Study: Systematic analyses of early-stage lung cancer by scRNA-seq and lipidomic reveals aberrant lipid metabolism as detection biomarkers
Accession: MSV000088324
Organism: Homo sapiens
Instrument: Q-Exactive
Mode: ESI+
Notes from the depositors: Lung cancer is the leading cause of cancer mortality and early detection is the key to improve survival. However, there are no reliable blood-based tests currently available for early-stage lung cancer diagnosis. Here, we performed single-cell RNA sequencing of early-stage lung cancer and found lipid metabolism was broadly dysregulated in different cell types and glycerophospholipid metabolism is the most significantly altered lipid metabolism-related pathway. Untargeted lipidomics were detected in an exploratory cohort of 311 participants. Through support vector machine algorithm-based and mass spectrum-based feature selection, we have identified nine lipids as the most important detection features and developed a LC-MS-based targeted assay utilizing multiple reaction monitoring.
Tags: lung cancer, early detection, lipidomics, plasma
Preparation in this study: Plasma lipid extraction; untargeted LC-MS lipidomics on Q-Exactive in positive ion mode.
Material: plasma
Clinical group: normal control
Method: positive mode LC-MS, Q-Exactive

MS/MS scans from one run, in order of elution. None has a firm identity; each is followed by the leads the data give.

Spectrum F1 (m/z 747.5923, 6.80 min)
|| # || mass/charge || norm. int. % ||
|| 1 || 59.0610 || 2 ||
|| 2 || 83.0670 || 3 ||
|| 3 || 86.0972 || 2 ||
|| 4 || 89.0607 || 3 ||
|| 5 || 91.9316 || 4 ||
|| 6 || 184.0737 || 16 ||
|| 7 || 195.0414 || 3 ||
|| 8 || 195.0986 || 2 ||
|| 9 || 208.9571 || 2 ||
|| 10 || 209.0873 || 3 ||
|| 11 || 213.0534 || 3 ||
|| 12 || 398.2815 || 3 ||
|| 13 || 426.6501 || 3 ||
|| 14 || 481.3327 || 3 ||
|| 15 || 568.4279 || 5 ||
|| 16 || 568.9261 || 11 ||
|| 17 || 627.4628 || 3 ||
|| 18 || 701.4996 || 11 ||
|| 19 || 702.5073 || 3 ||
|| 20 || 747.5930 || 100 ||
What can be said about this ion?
Fragments with one fitting formula: 89.0607 C4H9O2+, 86.0972 C5H12N+, 59.0610 C2H7N2+. Often a marker: 89.0607 (polyethylene glycol unit); isomers are possible. No confident formula. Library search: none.

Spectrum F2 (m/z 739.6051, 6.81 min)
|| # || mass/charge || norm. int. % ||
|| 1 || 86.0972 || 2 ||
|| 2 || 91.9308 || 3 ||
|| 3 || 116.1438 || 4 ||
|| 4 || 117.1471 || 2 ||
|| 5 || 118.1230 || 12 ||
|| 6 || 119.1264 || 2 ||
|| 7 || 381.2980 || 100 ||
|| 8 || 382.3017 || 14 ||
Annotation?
Ion formula probably C42H84NaO8+. A better scan would help confirm this. Confidence 0.83.
Fragment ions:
  381.2980 C21H42NaO4+

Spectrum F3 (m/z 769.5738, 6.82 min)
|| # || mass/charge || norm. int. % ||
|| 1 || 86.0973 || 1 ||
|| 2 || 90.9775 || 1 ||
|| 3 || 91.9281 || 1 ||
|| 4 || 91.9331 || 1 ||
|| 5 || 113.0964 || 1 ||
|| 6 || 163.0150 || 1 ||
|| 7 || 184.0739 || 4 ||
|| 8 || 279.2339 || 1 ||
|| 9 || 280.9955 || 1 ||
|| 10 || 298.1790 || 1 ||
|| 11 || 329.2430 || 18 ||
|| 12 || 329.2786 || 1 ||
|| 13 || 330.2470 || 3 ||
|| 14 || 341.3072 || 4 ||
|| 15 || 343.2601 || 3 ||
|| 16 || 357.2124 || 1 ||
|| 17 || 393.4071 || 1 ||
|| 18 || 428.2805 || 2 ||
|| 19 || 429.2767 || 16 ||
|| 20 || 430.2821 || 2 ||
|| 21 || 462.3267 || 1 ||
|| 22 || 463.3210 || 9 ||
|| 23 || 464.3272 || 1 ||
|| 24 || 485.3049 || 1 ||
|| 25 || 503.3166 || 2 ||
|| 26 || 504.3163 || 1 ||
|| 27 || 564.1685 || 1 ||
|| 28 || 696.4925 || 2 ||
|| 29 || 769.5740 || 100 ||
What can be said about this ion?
Tentatively the lipid PA 39:0 (C42H83O8P, [M+Na]+). Another ion of the same compound would help confirm this. Confidence 0.54.
Fragment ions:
  113.0964 C7H13O+
  341.3072 C21H41O3+
  485.3049 C24H47NaO6P+
  769.5740 C42H83NaO8P+ precursor

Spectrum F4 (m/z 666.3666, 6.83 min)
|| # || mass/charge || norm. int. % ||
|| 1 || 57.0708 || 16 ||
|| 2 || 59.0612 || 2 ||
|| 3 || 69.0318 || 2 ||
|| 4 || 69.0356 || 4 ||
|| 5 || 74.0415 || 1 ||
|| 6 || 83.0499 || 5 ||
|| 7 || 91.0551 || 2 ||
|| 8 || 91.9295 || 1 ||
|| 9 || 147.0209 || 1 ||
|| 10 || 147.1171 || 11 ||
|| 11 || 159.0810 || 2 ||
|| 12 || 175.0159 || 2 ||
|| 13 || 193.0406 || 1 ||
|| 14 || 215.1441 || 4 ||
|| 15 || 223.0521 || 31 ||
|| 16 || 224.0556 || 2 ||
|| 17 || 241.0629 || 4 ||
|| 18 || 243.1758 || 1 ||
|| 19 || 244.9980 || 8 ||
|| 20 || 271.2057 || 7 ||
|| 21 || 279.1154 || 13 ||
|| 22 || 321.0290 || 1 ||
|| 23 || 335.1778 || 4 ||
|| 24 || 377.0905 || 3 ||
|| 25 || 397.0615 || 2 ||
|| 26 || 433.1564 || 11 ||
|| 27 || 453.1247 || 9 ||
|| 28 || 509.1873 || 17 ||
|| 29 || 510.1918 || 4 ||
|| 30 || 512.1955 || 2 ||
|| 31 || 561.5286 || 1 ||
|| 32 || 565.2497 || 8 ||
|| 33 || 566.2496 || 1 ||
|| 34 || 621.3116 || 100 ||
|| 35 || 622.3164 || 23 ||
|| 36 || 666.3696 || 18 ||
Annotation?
Neutral losses: C2H7N to 621.3116. Fragments with one fitting formula: 57.0708 C4H9+. No confident formula. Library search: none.

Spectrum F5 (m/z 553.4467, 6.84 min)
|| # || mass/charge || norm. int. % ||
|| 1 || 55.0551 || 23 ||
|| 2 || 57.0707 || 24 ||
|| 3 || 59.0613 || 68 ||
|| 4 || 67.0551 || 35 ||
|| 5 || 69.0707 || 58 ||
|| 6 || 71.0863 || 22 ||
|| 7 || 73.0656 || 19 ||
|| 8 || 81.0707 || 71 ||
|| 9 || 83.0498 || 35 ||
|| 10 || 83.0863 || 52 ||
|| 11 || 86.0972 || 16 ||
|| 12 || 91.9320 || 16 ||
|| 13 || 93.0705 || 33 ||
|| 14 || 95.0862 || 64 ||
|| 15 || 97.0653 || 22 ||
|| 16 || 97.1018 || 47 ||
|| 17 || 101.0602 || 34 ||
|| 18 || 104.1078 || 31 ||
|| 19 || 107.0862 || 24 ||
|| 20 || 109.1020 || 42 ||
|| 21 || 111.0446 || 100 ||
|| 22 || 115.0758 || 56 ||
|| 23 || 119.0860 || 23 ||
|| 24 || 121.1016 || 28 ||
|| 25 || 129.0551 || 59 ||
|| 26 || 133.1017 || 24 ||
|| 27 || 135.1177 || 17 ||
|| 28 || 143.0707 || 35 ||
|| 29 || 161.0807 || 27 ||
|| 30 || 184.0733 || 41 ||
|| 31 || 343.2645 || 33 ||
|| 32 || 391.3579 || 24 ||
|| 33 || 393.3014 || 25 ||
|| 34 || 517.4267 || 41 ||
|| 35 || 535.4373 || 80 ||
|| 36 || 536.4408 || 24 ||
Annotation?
Neutral losses: H2O to 535.4373, 2 H2O to 517.4267. Fragments with one fitting formula: 135.1177 C10H15+, 133.1017 C10H13+, 121.1016 C9H13+, 119.0860 C9H11+, 109.1020 C8H13+, 107.0862 C8H11+, 104.1078 C5H14NO+, 97.1018 C7H13+, 95.0862 C7H11+, 93.0705 C7H9+, 86.0972 C5H12N+, 83.0863 C6H11+, 81.0707 C6H9+, 71.0863 C5H11+, 69.0707 C5H9+, 67.0551 C5H7+, 59.0613 C2H7N2+, 57.0707 C4H9+, 55.0551 C4H7+. Often a marker: 104.1078 (choline); isomers are possible. Tentative formulas, best first: C34H57N4O2+ 0.36; C28H61N2O8+ 0.08. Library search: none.

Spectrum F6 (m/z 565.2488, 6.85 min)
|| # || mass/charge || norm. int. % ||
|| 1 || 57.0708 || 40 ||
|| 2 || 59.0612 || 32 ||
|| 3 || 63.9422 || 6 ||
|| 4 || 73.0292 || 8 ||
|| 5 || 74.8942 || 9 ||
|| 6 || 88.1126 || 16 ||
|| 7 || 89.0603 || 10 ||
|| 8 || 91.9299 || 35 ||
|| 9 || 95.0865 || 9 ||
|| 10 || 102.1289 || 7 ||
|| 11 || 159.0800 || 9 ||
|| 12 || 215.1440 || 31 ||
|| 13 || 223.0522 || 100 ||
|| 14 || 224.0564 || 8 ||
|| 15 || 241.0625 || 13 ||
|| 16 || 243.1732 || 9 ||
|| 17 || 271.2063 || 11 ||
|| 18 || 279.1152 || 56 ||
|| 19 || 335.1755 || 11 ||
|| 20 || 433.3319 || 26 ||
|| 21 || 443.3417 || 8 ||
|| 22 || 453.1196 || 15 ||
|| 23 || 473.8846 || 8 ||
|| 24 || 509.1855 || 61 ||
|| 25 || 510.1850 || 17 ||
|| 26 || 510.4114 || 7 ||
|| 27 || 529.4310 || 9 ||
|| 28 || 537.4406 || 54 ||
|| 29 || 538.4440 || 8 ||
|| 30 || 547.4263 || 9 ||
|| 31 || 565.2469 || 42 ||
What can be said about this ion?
Fragments with one fitting formula: 102.1289 C6H16N+, 95.0865 C7H11+, 89.0603 C4H9O2+, 88.1126 C5H14N+, 73.0292 C3H5O2+, 59.0612 C2H7N2+, 57.0708 C4H9+. No confident formula. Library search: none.

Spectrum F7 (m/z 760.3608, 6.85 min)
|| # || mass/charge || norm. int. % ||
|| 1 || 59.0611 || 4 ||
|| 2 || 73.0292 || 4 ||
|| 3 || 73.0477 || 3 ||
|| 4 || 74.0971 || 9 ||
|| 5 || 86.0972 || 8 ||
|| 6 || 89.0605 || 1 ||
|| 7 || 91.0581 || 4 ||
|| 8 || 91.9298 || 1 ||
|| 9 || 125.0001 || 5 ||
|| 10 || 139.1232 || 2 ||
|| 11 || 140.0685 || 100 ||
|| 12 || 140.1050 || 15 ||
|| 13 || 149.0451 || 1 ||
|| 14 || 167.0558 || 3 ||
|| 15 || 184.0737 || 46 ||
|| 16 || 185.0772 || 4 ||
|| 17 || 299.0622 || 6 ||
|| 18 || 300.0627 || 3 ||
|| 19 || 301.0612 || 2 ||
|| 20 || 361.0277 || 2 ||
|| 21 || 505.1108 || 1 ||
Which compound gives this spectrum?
Fragments with one fitting formula: 86.0972 C5H12N+, 74.0971 C4H12N+. No confident formula. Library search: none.

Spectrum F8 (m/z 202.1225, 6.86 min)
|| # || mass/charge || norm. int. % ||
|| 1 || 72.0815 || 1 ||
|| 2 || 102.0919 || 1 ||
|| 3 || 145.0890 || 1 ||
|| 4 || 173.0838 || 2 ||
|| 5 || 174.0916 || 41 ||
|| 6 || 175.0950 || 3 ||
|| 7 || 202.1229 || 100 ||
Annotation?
Tentatively 6-ethoxy-2,4-dimethylquinoline, CCOc1ccc2nc(C)cc(C)c2c1 (C13H15NO, [M+H]+). Confidence 0.66.
Fragment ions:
  174.0916 C11H12NO+
  202.1229 C13H16NO+ precursor
Chance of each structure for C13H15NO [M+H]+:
  6-ethoxy-2,4-dimethylquinoline, CCOc1ccc2nc(C)cc(C)c2c1 0.66
  none of these 0.34
